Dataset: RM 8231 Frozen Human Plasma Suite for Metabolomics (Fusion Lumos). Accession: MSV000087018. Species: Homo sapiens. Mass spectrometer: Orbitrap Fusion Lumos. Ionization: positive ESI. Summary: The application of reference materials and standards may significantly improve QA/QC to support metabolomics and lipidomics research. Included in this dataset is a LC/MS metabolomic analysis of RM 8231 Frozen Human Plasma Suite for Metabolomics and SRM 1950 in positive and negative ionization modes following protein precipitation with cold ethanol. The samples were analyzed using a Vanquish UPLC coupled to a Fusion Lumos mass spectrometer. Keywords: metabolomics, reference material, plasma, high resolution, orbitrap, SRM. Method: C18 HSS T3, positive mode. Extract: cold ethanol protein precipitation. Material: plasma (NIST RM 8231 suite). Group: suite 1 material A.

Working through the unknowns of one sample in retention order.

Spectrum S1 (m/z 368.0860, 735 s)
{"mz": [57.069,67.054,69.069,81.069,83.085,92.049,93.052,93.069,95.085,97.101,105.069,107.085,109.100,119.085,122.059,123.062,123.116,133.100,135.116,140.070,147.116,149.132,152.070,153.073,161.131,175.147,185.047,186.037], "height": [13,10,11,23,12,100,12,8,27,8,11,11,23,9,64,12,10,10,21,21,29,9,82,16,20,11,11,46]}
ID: Likely Pantoprazole sulfide, COc1ccnc(CSc2nc3ccc(OC(F)F)cc3[nH]2)c1OC (C16H15F2N3O3S, [M+H]+).
Possible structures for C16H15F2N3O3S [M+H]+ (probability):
  Pantoprazole sulfide, COc1ccnc(CSc2nc3ccc(OC(F)F)cc3[nH]2)c1OC 0.76
  not listed 0.24
Peak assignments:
  m/z 57.069 C4H9+
  m/z 67.054 C5H7+
  m/z 69.069 C5H9+
  m/z 81.069 C6H9+
  m/z 83.085 C6H11+
  m/z 92.049 C6H6N+
  m/z 93.069 C7H9+
  m/z 95.085 C7H11+
  m/z 97.101 C7H13+
  m/z 105.069 C8H9+
  m/z 107.085 C8H11+
  m/z 109.100 C8H13+
  m/z 119.085 C9H11+
  m/z 122.059 C7H8NO+
  m/z 140.070 C7H10NO2+
  m/z 147.116 C11H15+
  m/z 152.070 C8H10NO2+
  m/z 185.047 C8H8FNO3+•

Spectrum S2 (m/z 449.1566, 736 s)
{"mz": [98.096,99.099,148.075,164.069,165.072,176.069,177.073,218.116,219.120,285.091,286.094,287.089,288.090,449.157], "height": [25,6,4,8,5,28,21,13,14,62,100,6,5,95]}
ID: Ion formula C23H28Cl2N3O2+; adduct and structure open. What was isolated is the M+1 isotope of that ion.

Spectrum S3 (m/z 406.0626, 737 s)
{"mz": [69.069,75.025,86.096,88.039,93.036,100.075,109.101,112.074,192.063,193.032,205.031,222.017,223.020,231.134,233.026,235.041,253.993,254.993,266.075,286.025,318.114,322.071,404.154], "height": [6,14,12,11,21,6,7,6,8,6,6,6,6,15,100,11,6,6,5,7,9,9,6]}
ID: Tentatively Pantoprazole, COc1ccnc(CS(=O)c2nc3cc(OC(F)F)ccc3[nH]2)c1OC (C16H15F2N3O4S, [M+Na]+). This scan alone may not settle the call.
Possible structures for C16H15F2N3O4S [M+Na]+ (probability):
  Pantoprazole, COc1ccnc(CS(=O)c2nc3cc(OC(F)F)ccc3[nH]2)c1OC 0.60
  COc1ccnc(CS(=O)c2nc3ccc(C(O)(F)F)cc3[nH]2)c1OC 0.09
  COc1ccnc(CS(=O)c2nc3c(F)c(OC)ccc3n2F)c1OC 0.04
  COc1cnc(CS(=O)c2nc3ccc(OC(F)F)cc3[nH]2)cc1OC 0.03
  not listed 0.24
Peak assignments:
  m/z 69.069 C5H9+
  m/z 75.025 C3H7S+
  m/z 86.096 C5H12N+
  m/z 88.039 C3H6NO2+
  m/z 93.036 C3H9OS+
  m/z 100.075 C5H10NO+
  m/z 109.101 C8H13+
  m/z 112.074 C6H10NO+
  m/z 193.032 C7H10FO3S+
  m/z 266.075 C12H13FN3OS+

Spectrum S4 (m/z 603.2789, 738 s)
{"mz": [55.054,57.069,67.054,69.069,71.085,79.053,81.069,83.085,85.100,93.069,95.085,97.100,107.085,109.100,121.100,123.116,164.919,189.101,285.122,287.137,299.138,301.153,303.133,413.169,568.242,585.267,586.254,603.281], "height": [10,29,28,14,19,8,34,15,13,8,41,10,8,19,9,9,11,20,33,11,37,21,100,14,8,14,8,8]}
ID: Likely formula C33H38N4O7 ([M+H]+, ion C33H39N4O7+).
Possible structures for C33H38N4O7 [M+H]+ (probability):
  CCC1=C(C)C(=CC2=NC(=Cc3[nH]c(C=C4NC(=O)C(C)=C4CCO)c(C)c3CCC(=O)O)C(CCC(=O)O)=C2C)NC1=O 0.10
  not listed 0.90
Peak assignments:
  m/z 55.054 C4H7+
  m/z 57.069 C4H9+
  m/z 67.054 C5H7+
  m/z 69.069 C5H9+
  m/z 71.085 C5H11+
  m/z 79.053 C6H7+
  m/z 81.069 C6H9+
  m/z 83.085 C6H11+
  m/z 85.100 C6H13+
  m/z 93.069 C7H9+
  m/z 95.085 C7H11+
  m/z 97.100 C7H13+
  m/z 107.085 C8H11+
  m/z 109.100 C8H13+
  m/z 121.100 C9H13+
  m/z 123.116 C9H15+
  m/z 189.101 C11H13N2O+
  m/z 285.122 C16H17N2O3+
  m/z 287.137 C16H19N2O3+
  m/z 299.138 C17H19N2O3+
  m/z 301.153 C17H21N2O3+
  m/z 303.133 C16H19N2O4+
  m/z 413.169 C22H25N2O6+
  m/z 568.242 C33H34N3O6+ loss of H2O + NH3
  m/z 585.267 C33H37N4O6+ loss of H2O
  m/z 603.281 C33H39N4O7+ precursor

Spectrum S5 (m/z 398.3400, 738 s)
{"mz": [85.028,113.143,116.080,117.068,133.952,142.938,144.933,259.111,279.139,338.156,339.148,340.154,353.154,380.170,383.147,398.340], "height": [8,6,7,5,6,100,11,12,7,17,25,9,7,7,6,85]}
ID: Fragments with one fitting formula: 117.068 C9H9+, 85.028 C4H5O2+. No confident formula. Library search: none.

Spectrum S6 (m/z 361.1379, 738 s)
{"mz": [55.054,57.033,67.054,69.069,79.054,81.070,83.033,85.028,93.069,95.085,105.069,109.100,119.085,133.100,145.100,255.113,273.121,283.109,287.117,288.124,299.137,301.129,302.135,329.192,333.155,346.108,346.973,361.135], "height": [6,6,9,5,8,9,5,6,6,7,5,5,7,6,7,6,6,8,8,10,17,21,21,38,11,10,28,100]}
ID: Fragments with one fitting formula: 145.100 C11H13+, 133.100 C10H13+, 119.085 C9H11+, 109.100 C8H13+, 105.069 C8H9+, 95.085 C7H11+, 93.069 C7H9+, 85.028 C4H5O2+, 81.070 C6H9+, 79.054 C6H7+, 69.069 C5H9+, 67.054 C5H7+, 57.033 C3H5O+, 55.054 C4H7+. No confident formula. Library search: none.

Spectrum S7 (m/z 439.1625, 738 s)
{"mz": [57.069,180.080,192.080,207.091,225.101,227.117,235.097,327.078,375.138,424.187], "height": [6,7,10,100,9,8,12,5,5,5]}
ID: [M+H]+ of C22H23ClN6O2; a weak lead is CC(O)CCc1nc(Cl)c(CO)n1Cc1ccc(-c2ccccc2-c2nn[nH]n2)cc1 or something close to it.
Possible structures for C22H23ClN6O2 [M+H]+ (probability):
  CC(O)CCc1nc(Cl)c(CO)n1Cc1ccc(-c2ccccc2-c2nn[nH]n2)cc1 0.41
  CCCC(O)c1nc(Cl)c(CO)n1Cc1ccc(-c2ccccc2-c2nn[nH]n2)cc1 0.06
  not listed 0.53
Peak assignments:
  m/z 57.069 C4H9+
  m/z 180.080 C13H10N+
  m/z 192.080 C14H10N+
  m/z 207.091 C14H11N2+
  m/z 225.101 C14H13N2O+
  m/z 227.117 C14H15N2O+
  m/z 235.097 C14H11N4+

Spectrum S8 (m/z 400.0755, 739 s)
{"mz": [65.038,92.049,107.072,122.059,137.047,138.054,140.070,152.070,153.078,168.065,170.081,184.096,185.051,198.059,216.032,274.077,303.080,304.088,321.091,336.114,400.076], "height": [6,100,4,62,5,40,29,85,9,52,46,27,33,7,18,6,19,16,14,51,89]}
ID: Likely COc1ccnc(CS(=O)(=O)c2nc3ccc(OC(F)F)cc3[nH]2)c1OC (C16H15F2N3O5S, [M+H]+).
Possible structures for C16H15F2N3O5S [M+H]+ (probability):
  COc1ccnc(CS(=O)(=O)c2nc3ccc(OC(F)F)cc3[nH]2)c1OC 0.81
  not listed 0.19
Peak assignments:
  m/z 185.051 C8H7F2N2O+
  m/z 274.077 C14H10F2N3O+
  m/z 303.080 C15H14FN3OS+•
  m/z 304.088 C15H12F2N3O2+ loss of CH4O3S
  m/z 321.091 C15H16FN3O2S+•
  m/z 336.114 C16H16F2N3O3+ loss of O2S
  m/z 400.076 C16H16F2N3O5S+ precursor

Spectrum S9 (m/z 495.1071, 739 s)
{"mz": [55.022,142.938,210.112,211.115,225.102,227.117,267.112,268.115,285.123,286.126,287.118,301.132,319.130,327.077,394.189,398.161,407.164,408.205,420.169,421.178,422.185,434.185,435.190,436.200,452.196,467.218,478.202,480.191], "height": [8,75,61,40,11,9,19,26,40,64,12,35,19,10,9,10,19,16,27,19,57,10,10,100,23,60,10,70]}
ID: No confident formula. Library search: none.

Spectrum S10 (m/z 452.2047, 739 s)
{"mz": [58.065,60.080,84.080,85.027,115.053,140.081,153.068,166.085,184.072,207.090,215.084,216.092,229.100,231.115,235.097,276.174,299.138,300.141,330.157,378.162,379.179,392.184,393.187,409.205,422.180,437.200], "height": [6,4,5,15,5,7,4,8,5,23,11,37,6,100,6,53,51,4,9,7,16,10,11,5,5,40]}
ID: Neutral losses: C2H4O2 to 392.184, C6H8O6 to 276.174. Fragments with one fitting formula: 166.085 C9H12NO2+, 140.081 C6H10N3O+, 85.027 C4H5O2+, 84.080 C5H10N+, 58.065 C3H8N+. No confident formula. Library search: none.

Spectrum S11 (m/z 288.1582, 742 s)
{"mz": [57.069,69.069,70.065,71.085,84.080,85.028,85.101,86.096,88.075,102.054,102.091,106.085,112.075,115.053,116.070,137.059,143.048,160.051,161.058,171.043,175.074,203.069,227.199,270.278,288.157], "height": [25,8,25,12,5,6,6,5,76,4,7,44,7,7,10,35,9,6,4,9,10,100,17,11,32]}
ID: Likely Feruperin, COc1cc(C=CC=CC(=O)N2CCCCC2)ccc1O or a close isomer (C17H21NO3, [M+H]+). This scan alone may not settle the call.
Possible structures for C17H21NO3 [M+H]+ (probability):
  Feruperin, COc1cc(C=CC=CC(=O)N2CCCCC2)ccc1O 0.43
  COc1cc(C=CC=CC(=O)NCC=C(C)C)ccc1O 0.03
  not listed 0.54
Peak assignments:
  m/z 57.069 C4H9+
  m/z 69.069 C5H9+
  m/z 70.065 C4H8N+
  m/z 71.085 C5H11+
  m/z 84.080 C5H10N+
  m/z 85.028 C4H5O2+
  m/z 85.101 C6H13+
  m/z 86.096 C5H12N+
  m/z 88.075 C4H10NO+
  m/z 102.054 C4H8NO2+
  m/z 102.091 C5H12NO+
  m/z 106.085 C4H12NO2+
  m/z 112.075 C6H10NO+
  m/z 115.053 C9H7+
  m/z 116.070 C5H10NO2+
  m/z 137.059 C8H9O2+
  m/z 143.048 C10H7O+
  m/z 161.058 C10H9O2+
  m/z 171.043 C11H7O2+
  m/z 175.074 C11H11O2+
  m/z 203.069 C12H11O3+ loss of C5H11N
  m/z 288.157 C17H22NO3+ precursor

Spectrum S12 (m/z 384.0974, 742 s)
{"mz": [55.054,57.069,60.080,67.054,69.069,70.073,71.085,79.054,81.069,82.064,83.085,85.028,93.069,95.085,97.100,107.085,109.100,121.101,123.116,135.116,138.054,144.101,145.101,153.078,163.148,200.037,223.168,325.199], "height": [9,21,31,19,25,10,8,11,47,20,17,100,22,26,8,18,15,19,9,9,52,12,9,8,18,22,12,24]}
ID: Likely Omeprazole sulfone, COc1ccc2nc(S(=O)(=O)Cc3ncc(C)c(OC)c3C)[nH]c2c1 (C17H19N3O4S, [M+Na]+). Another ion of the same compound would help confirm this.
Peak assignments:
  m/z 55.054 C4H7+
  m/z 57.069 C4H9+
  m/z 60.080 C3H10N+
  m/z 67.054 C5H7+
  m/z 69.069 C5H9+
  m/z 71.085 C5H11+
  m/z 79.054 C6H7+
  m/z 81.069 C6H9+
  m/z 82.064 C5H8N+
  m/z 83.085 C6H11+
  m/z 85.028 C4H5O2+
  m/z 93.069 C7H9+
  m/z 95.085 C7H11+
  m/z 97.100 C7H13+
  m/z 107.085 C8H11+
  m/z 109.100 C8H13+
  m/z 121.101 C9H13+
  m/z 123.116 C9H15+
  m/z 135.116 C10H15+
  m/z 138.054 C7H8NO2+
  m/z 144.101 C7H14NO2+
  m/z 200.037 C8H10NO3S+

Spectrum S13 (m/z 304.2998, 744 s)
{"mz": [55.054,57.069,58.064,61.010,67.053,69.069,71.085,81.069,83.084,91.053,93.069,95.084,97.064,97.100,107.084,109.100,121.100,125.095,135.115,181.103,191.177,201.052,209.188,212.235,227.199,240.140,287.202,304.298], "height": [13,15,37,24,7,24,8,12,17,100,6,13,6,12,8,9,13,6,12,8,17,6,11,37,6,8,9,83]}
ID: Ion formula C21H38N+; adduct and structure open. This scan alone may not settle the call.
Peak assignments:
  m/z 55.054 C4H7+
  m/z 57.069 C4H9+
  m/z 58.064 C3H8N+
  m/z 67.053 C5H7+
  m/z 69.069 C5H9+
  m/z 71.085 C5H11+
  m/z 81.069 C6H9+
  m/z 83.084 C6H11+
  m/z 91.053 C7H7+
  m/z 93.069 C7H9+
  m/z 95.084 C7H11+
  m/z 97.100 C7H13+
  m/z 107.084 C8H11+
  m/z 109.100 C8H13+
  m/z 121.100 C9H13+
  m/z 135.115 C10H15+
  m/z 191.177 C14H23+
  m/z 212.235 C14H30N+ loss of C7H8
  m/z 304.298 C21H38N+ precursor

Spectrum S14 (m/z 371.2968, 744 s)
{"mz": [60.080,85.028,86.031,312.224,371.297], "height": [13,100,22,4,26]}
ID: Likely the lipid CAR 14:1 (C21H40NO4, [M]+). What was isolated is the M+1 isotope of that ion.

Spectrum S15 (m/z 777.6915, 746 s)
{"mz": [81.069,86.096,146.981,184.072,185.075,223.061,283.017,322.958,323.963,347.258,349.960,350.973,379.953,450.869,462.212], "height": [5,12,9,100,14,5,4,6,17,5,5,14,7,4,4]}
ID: Fragments with one fitting formula: 86.096 C5H12N+, 81.069 C6H9+. No confident formula. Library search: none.
